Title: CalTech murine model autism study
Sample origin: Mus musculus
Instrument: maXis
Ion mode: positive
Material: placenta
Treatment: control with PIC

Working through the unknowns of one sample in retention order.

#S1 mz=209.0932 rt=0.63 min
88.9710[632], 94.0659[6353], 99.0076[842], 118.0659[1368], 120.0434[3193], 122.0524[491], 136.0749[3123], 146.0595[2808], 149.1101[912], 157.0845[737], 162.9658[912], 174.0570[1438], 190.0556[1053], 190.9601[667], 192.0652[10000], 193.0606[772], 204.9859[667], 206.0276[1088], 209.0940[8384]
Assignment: Best structure, with high confidence: Kynurenine, Nc1ccccc1C(=O)CC(N)C(=O)O (C10H12N2O3, [M+H]+). Likely class: Organooxygen compounds. A better scan would help confirm this.
Ranked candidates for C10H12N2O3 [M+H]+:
- Kynurenine, Nc1ccccc1C(=O)CC(N)C(=O)O: 93%
- something else: 7%
Annotated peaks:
- m/z 94.0659 C6H8N+ (*c1ccccc1N)
- m/z 99.0076 C4H3O3+ loss of C6H10N2
- m/z 118.0659 C8H8N+ loss of C2H5NO3
- m/z 192.0652 C10H10NO3+ loss of NH3
- m/z 193.0606 C9H9N2O3+ loss of CH4
- m/z 209.0940 C10H13N2O3+ (precursor)

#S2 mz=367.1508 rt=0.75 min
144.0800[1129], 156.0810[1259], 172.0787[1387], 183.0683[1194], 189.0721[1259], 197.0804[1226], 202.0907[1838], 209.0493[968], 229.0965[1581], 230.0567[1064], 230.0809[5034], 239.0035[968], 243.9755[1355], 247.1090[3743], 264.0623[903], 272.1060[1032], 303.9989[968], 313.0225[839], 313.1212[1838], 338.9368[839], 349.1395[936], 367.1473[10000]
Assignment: Losses from the precursor: H2O to 349.1395, 3 H2O to 313.1212. By mass alone: 156.0810 C11H10N+.

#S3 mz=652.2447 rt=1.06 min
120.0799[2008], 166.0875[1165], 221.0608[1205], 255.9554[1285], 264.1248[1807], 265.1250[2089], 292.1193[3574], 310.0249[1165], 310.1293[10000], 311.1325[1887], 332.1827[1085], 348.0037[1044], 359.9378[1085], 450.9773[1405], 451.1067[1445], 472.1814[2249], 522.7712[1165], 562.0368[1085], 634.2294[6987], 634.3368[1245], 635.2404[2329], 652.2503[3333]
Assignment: Best ion formula, uncertain: C27H42NO17+.
Annotated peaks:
- m/z 166.0875 C9H12NO2+
- m/z 221.0608 C15H9O2+
- m/z 264.1248 C14H18NO4+
- m/z 265.1250 C18H17O2+
- m/z 292.1193 C15H18NO5+
- m/z 310.0249 C5H12NO14+
- m/z 310.1293 C15H20NO6+
- m/z 472.1814 C21H30NO11+ loss of C6H12O6
- m/z 652.2503 C27H42NO17+ (precursor)

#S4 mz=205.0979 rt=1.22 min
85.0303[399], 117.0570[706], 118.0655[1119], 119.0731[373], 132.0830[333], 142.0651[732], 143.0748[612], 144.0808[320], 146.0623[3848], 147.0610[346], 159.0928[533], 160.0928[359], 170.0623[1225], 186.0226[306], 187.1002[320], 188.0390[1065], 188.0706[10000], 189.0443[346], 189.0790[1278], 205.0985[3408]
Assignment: C11H13N2O2+; most likely C11H12N2O2 as [M+H]+. No structure assigned. A better scan would help confirm this.
Ranked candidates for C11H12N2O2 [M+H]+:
- 2-(1H-indol-3-ylmethylamino)acetic acid, O=C(O)CNCc1c[nH]c2ccccc12: 13%
- Tryptophan, NC(Cc1c[nH]c2ccccc12)C(=O)O: 7%
- something else: 80%
Annotated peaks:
- m/z 118.0655 C8H8N+ loss of C3H5NO2
- m/z 142.0651 C10H8N+ loss of CH5NO2
- m/z 159.0928 C10H11N2+ loss of CH2O2
- m/z 188.0706 C11H10NO2+ loss of NH3
- m/z 189.0790 C11H11NO2+•
- m/z 205.0985 C11H13N2O2+ (precursor)

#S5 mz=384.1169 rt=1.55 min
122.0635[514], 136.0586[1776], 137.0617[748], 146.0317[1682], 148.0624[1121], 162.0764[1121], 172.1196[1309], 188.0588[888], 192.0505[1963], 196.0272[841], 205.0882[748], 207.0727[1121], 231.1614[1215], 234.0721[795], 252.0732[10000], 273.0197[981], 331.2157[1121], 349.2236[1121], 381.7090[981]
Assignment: Likely S-N6-succinyladenosine, O=C(O)CC(Nc1ncnc2c1ncn2C1OC(CO)C(O)C1O)C(=O)O (C14H17N5O8, [M+H]+).
Ranked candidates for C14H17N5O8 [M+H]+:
- S-N6-succinyladenosine, O=C(O)CC(Nc1ncnc2c1ncn2C1OC(CO)C(O)C1O)C(=O)O: 71%
- something else: 29%
Annotated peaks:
- m/z 148.0624 C6H6N5+
- m/z 162.0764 C6H12NO4+
- m/z 172.1196 C6H14N5O+
- m/z 192.0505 C6H10NO6+ loss of C8H8N4O2
- m/z 207.0727 C5H11N4O5+ loss of C9H7NO3
- m/z 234.0721 C7H12N3O6+ loss of C7H6N2O2
- m/z 252.0732 C9H10N5O4+ (*n1cnc2c(NC(CC(=O)O)C(=O)O)ncnc21)

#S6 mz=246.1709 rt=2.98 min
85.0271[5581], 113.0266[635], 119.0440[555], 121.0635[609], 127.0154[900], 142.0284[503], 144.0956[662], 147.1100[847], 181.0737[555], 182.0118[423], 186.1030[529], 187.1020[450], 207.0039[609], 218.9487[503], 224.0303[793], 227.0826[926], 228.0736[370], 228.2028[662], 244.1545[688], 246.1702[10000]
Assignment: Best ion formula, uncertain: C12H24NO4+. A better scan would help confirm this.

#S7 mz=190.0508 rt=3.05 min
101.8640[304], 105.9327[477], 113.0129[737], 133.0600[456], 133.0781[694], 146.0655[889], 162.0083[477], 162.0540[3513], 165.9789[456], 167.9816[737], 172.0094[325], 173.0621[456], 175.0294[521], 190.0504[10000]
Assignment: Best ion formula, uncertain: C10H8NO3+. A better scan would help confirm this.

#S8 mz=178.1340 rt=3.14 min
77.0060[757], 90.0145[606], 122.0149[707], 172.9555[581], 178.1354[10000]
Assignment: Best ion formula, uncertain: C10H16N3+.

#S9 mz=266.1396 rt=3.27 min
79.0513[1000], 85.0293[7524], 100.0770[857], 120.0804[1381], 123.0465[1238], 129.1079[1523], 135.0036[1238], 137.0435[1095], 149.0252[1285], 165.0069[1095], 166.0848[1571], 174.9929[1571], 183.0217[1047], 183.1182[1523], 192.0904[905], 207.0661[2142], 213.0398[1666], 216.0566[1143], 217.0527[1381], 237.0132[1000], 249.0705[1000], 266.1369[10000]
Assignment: Losses from the precursor: C3H9N to 207.0661. By mass alone: 100.0770 C5H10NO+, 85.0293 C4H5O2+. Candidate ion formulas, none certain: C14H20NO4+, score 0.33.

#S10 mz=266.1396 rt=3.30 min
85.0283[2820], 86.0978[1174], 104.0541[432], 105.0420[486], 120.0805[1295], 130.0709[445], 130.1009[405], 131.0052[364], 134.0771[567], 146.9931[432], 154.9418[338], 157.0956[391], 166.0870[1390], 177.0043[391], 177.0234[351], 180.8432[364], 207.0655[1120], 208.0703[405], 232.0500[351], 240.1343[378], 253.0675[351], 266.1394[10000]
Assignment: Best ion formula, uncertain: C14H20NO4+.

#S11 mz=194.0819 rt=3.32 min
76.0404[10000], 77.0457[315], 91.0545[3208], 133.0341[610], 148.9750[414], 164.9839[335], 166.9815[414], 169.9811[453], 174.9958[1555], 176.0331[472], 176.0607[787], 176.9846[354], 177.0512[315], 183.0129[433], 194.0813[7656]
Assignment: [M+H]+ of C10H11NO3; best candidate, uncertain: Phenylacetylglycine, O=C(O)CNC(=O)Cc1ccccc1.
Ranked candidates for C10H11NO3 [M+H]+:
- Phenylacetylglycine, O=C(O)CNC(=O)Cc1ccccc1: 67%
- something else: 33%
Annotated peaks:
- m/z 76.0404 C2H6NO2+ loss of C8H6O
- m/z 91.0545 C7H7+ loss of C3H5NO3
- m/z 194.0813 C10H12NO3+ (precursor)

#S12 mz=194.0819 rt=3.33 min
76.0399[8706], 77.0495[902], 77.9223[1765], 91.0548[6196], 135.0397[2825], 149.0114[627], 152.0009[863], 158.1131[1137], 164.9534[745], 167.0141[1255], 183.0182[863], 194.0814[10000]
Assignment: [M+H]+ of C10H11NO3; best candidate, uncertain: Phenylacetylglycine, O=C(O)CNC(=O)Cc1ccccc1. A better scan would help confirm this.
Ranked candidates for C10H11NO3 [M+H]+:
- Phenylacetylglycine, O=C(O)CNC(=O)Cc1ccccc1: 62%
- something else: 38%
Annotated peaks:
- m/z 76.0399 C2H6NO2+ loss of C8H6O
- m/z 91.0548 C7H7+ loss of C3H5NO3
- m/z 194.0814 C10H12NO3+ (precursor)

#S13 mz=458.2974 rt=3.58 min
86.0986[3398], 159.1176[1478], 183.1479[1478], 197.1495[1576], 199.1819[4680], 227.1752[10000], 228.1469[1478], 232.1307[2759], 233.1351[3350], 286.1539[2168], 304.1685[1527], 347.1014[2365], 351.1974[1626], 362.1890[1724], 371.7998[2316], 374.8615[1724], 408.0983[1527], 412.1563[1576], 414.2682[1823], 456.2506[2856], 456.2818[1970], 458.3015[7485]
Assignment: Ion formula C21H40N5O6+; adduct and structure open. A better scan would help confirm this.

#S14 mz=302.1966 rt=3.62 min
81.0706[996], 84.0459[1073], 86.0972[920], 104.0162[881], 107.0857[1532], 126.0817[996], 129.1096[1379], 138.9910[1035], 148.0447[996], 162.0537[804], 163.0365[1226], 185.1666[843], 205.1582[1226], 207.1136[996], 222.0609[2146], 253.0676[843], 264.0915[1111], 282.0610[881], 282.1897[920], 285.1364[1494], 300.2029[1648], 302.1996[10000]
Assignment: Best ion formula, uncertain: C15H28NO5+. A better scan would help confirm this.

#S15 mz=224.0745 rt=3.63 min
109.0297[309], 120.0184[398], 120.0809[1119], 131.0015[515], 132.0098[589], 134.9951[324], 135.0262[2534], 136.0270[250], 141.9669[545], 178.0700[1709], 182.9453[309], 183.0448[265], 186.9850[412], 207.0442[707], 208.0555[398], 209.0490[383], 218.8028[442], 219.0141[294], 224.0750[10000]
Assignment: Best ion formula, uncertain: C11H14NO2S+.
Ranked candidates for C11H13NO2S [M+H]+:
- 2-(4-methylphenyl)-1,3-thiazolidine-4-carboxylic acid, Cc1ccc(C2NC(C(=O)O)CS2)cc1: 30%
- 2-(2-methylphenyl)-1,3-thiazolidine-4-carboxylic acid, Cc1ccccc1C1NC(C(=O)O)CS1: 15%
- 2-benzyl-1,3-thiazolidine-4-carboxylic acid, O=C(O)C1CSC(Cc2ccccc2)N1: 7%
- something else: 48%
Annotated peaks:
- m/z 109.0297 C6H5O2+ loss of C5H9NS
- m/z 120.0809 C8H10N+ loss of C3H4O2S
- m/z 135.0262 C8H7S+ loss of C3H7NO2
- m/z 178.0700 C10H12NS+ loss of CH2O2
- m/z 208.0555 C11H12O2S+•
- m/z 224.0750 C11H14NO2S+ (precursor)

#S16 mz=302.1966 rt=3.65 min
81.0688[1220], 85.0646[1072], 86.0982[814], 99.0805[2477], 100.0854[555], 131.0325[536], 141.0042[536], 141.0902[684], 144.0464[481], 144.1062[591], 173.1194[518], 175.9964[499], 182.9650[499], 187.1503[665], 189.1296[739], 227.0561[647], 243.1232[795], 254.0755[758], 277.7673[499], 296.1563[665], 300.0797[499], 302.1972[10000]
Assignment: Best ion formula, uncertain: C15H28NO5+. A better scan would help confirm this.

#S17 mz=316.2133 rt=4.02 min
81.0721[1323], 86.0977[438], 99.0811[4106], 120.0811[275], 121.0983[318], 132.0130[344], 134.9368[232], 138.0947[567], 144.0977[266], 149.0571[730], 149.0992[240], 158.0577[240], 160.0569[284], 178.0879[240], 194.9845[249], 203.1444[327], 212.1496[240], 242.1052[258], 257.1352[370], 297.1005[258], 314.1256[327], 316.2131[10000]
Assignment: Best ion formula, uncertain: C16H30NO5+. A better scan would help confirm this.
Annotated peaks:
- m/z 86.0977 C5H12N+
- m/z 99.0811 C6H11O+
- m/z 120.0811 C8H10N+ loss of C8H20O5
- m/z 203.1444 C14H19O+ loss of C2H11NO4
- m/z 316.2131 C16H30NO5+ (precursor)

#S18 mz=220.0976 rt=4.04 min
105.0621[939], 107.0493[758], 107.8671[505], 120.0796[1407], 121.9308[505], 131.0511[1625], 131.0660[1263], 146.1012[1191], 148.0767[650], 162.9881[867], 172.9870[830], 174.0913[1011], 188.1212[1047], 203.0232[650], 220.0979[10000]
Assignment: Best ion formula, uncertain: C12H14NO3+.

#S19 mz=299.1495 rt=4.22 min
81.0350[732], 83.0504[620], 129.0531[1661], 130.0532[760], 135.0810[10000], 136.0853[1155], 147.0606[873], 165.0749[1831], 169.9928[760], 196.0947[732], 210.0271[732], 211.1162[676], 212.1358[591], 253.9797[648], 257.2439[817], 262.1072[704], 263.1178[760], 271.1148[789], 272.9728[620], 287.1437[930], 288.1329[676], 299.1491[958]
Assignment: C15H23O6+; most likely C15H22O6 as [M+H]+. No structure assigned. A better scan would help confirm this.
Ranked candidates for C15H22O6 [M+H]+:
- Cc1ccc(C2OCC(O)C(C(O)C(O)CO)O2)cc1C: 16%
- Cc1ccc(C2OC(CO)C(O)C(C(O)CO)O2)cc1C: 8%
- Cc1ccc(C2OCC(O)C(C(O)C(O)CO)O2)c(C)c1: 5%
- something else: 71%
Annotated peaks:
- m/z 83.0504 C5H7O+
- m/z 135.0810 C9H11O+ loss of C6H12O5
- m/z 299.1491 C15H23O6+ (precursor)

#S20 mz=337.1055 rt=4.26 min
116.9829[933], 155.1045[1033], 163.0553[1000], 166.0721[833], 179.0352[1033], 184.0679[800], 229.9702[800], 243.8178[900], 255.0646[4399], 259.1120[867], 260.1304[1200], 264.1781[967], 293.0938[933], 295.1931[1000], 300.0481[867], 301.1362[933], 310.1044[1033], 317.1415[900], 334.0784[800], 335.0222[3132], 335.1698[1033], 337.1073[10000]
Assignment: Best ion formula, uncertain: C15H22KO6+. This ion alone may not settle the call.

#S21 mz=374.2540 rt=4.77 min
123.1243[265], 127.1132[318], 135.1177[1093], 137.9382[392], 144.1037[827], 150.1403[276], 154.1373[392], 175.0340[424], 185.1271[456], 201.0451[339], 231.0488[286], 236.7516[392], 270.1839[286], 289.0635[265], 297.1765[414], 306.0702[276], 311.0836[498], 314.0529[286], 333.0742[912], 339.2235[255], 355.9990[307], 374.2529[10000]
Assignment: By mass alone: 135.1177 C10H15+, 127.1132 C8H15O+.

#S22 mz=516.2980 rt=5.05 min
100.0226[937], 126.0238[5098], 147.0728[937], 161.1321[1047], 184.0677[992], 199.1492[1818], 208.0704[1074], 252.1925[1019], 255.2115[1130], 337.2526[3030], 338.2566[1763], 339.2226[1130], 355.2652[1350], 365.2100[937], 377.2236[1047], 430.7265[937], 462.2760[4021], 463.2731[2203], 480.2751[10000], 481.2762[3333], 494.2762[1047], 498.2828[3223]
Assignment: Ion formula C26H46NO7S+; adduct and structure open. A better scan would help confirm this.
